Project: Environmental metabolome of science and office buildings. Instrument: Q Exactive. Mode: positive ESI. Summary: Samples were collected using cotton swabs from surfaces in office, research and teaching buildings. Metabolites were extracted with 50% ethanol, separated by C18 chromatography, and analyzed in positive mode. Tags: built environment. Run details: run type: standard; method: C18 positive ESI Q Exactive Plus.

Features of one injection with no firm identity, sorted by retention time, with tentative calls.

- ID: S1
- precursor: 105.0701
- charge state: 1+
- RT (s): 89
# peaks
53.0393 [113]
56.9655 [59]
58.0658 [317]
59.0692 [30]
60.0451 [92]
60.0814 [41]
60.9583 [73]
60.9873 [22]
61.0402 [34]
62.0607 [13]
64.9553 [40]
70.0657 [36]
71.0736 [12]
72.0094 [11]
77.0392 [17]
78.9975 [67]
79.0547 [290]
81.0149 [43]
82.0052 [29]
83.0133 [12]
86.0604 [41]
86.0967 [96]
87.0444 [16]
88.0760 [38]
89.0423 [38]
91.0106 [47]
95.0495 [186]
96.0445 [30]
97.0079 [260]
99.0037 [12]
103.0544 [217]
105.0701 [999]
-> Low-mass fragments fit 103.0544 C8H7+, 79.0547 C6H7+, 77.0392 C6H5+, 53.0393 C4H5+.

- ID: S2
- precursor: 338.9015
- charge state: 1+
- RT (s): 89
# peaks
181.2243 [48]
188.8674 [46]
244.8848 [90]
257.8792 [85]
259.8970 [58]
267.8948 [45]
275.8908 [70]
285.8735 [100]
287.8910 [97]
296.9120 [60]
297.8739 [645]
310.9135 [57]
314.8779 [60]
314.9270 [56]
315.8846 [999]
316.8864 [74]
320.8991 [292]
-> Reads as inorganic or metal-containing ion.

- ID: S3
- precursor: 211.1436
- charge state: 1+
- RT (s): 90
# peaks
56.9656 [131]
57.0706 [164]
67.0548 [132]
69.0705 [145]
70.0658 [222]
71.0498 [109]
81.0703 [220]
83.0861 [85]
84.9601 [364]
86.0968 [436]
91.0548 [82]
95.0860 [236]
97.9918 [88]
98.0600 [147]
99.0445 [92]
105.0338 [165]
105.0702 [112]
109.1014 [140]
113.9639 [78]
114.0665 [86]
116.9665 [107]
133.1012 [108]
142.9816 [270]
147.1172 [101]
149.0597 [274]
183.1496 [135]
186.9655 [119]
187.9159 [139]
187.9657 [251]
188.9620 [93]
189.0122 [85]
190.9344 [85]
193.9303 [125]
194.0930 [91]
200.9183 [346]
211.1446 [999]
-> Composition C11H19N2O2+; not identified further. This scan alone may not settle the call.
Peak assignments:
  211.1446: C11H19N2O2+ precursor
  183.1496: C10H19N2O+ loss of CO
  133.1012: C10H13+ loss of CH6N2O2
  109.1014: C8H13+
  105.0702: C8H9+
  105.0338: C7H5O+
  99.0445: C5H7O2+
  98.0600: C5H8NO+
  95.0860: C7H11+
  91.0548: C7H7+
  86.0968: C5H12N+
  83.0861: C6H11+
  81.0703: C6H9+
  71.0498: C4H7O+
  70.0658: C4H8N+
  69.0705: C5H9+
  67.0548: C5H7+
  57.0706: C4H9+

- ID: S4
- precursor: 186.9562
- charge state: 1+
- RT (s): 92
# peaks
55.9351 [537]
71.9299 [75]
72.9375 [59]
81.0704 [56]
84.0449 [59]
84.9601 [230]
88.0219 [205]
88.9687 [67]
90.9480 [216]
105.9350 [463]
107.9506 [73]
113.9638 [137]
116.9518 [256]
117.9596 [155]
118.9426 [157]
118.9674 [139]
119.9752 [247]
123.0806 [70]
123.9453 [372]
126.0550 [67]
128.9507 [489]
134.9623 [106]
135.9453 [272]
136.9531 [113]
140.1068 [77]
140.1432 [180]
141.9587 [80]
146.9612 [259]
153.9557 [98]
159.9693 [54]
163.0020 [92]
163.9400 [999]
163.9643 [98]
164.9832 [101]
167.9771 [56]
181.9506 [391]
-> Reads as inorganic or metal-containing ion.

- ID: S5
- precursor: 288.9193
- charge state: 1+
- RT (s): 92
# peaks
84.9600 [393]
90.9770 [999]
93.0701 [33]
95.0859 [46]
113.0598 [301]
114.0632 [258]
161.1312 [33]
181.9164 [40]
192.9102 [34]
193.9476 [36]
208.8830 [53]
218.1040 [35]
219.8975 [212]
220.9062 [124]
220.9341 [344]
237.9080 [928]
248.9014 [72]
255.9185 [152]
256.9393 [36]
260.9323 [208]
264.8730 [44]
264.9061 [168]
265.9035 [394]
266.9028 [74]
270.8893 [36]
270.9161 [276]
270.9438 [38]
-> Reads as inorganic or metal-containing ion.

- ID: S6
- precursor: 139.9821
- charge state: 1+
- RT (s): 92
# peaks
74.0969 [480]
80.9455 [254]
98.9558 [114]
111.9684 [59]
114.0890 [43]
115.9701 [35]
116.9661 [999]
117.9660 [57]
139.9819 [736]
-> Reads as inorganic or metal-containing ion.

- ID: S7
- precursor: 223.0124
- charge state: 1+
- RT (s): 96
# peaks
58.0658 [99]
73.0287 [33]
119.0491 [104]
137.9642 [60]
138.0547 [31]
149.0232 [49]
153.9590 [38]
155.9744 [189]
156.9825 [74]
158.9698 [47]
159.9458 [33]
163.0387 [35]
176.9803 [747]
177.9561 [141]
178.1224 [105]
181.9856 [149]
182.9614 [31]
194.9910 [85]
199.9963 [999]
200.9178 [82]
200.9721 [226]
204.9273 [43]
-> Losses from the precursor: C2H7N to 177.9561. Low-mass fragments fit 58.0658 C3H8N+.

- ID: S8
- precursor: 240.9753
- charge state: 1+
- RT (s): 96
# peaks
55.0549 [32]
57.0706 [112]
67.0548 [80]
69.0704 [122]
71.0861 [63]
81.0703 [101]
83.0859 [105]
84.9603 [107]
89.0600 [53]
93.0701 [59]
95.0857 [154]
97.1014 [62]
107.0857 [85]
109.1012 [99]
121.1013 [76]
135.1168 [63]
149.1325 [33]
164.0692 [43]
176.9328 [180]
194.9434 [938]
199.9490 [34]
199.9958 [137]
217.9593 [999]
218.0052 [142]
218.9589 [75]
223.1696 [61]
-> Unassigned.

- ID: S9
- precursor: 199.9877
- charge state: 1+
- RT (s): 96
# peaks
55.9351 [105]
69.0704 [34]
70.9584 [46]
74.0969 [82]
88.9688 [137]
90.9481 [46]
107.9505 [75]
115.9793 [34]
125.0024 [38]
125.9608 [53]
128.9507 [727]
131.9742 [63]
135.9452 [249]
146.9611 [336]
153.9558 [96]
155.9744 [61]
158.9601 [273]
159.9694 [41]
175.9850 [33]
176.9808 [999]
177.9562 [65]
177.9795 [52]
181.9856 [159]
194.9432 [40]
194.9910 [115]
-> Reads as inorganic or metal-containing ion.

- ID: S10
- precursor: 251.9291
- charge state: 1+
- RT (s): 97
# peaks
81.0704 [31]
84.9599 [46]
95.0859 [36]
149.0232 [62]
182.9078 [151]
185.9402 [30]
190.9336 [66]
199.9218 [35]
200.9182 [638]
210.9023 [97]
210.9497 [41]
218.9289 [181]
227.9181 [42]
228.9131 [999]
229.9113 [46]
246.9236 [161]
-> Reads as inorganic or metal-containing ion.

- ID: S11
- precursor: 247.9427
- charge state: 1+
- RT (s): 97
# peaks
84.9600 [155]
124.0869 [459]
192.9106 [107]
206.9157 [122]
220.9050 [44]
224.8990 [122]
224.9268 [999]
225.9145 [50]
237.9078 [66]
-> Reads as inorganic or metal-containing ion.

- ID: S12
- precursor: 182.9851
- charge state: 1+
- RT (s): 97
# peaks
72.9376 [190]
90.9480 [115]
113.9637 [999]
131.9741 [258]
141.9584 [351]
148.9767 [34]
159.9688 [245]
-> Reads as inorganic or metal-containing ion.

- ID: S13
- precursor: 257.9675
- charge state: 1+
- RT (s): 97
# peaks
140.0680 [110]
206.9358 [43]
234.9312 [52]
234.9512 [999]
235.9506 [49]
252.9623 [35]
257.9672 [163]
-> Reads as inorganic or metal-containing ion.

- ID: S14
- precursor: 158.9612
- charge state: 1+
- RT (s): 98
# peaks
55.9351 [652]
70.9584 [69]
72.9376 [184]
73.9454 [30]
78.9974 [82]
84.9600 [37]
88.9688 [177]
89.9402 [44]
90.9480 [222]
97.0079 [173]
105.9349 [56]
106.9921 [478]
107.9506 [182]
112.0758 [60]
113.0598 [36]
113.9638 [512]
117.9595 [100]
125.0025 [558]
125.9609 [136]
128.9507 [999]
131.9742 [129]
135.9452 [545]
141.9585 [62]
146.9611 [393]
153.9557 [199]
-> Reads as inorganic or metal-containing ion.

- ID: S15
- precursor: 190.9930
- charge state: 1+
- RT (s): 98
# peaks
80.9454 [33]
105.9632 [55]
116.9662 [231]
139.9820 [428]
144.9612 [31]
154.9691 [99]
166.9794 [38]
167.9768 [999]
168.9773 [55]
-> Reads as inorganic or metal-containing ion.

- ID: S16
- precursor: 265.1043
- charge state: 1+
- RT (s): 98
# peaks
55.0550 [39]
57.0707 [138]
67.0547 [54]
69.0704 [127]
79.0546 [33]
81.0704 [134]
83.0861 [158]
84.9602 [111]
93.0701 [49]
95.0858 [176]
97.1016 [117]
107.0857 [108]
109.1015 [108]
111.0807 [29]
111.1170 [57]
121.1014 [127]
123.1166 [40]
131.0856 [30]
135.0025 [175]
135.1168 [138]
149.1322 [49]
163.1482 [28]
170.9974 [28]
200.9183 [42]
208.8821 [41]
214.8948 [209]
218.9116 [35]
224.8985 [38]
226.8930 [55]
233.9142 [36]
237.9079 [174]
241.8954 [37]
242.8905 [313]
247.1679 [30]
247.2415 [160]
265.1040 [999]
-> Ion formula probably C12H18NaO5+. This scan alone may not settle the call.
Peak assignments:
  265.1040: C12H18NaO5+ precursor
  135.1168: C10H15+
  131.0856: C10H11+
  123.1166: C9H15+
  121.1014: C9H13+
  111.1170: C8H15+
  111.0807: C7H11O+
  109.1015: C8H13+
  107.0857: C8H11+
  97.1016: C7H13+
  95.0858: C7H11+
  93.0701: C7H9+
  83.0861: C6H11+
  81.0704: C6H9+
  79.0546: C6H7+
  69.0704: C5H9+
  67.0547: C5H7+
  57.0707: C4H9+
  55.0550: C4H7+
